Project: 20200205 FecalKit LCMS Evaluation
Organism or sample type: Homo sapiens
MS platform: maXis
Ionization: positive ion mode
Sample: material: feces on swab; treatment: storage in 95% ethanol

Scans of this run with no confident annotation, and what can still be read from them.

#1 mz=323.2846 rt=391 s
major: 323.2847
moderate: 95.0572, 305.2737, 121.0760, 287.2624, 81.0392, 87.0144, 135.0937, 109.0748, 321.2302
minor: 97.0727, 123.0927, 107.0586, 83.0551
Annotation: Neutral losses: H2O to 305.2737, 2 H2O to 287.2624. By mass alone: 121.0760 C7H9N2+. No formula scored well. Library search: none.

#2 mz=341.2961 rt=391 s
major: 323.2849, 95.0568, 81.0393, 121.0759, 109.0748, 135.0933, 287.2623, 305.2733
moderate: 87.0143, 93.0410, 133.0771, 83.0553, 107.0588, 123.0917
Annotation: Neutral losses: H2O to 323.2849, 2 H2O to 305.2733, 3 H2O to 287.2623. By mass alone: 123.0917 C7H11N2+, 121.0759 C7H9N2+. No formula scored well. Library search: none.

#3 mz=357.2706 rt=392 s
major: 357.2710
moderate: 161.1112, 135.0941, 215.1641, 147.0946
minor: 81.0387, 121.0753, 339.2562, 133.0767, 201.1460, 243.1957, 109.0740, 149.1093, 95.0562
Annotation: By mass alone: 121.0753 C7H9N2+. No formula scored well. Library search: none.

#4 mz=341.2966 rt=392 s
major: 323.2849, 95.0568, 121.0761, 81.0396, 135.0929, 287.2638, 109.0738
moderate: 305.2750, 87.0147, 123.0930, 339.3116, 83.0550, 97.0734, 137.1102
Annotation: Neutral losses: H2O to 323.2849, 2 H2O to 305.2750, 3 H2O to 287.2638. By mass alone: 121.0761 C7H9N2+. No formula scored well. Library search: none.

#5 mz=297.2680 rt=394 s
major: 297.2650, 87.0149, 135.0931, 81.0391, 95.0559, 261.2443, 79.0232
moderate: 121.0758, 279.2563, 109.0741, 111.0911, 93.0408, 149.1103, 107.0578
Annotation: Neutral losses: H2O to 279.2563, 2 H2O to 261.2443. No formula scored well. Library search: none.

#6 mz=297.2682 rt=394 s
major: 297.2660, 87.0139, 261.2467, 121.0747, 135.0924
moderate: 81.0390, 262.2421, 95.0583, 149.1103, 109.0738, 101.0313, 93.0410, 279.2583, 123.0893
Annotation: Neutral losses: 2 H2O to 261.2467. No formula scored well. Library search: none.

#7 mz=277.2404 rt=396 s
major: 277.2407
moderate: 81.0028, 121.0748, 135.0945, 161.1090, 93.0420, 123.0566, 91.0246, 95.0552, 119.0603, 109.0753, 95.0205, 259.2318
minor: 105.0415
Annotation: By mass alone: 119.0603 C7H7N2+. No formula scored well. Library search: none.

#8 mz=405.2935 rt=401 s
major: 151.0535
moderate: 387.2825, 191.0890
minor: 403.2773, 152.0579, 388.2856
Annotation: Neutral losses: H2O to 387.2825. Ranked ion formulas (unconfirmed): C24H41N2OS+ 0.08. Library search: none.
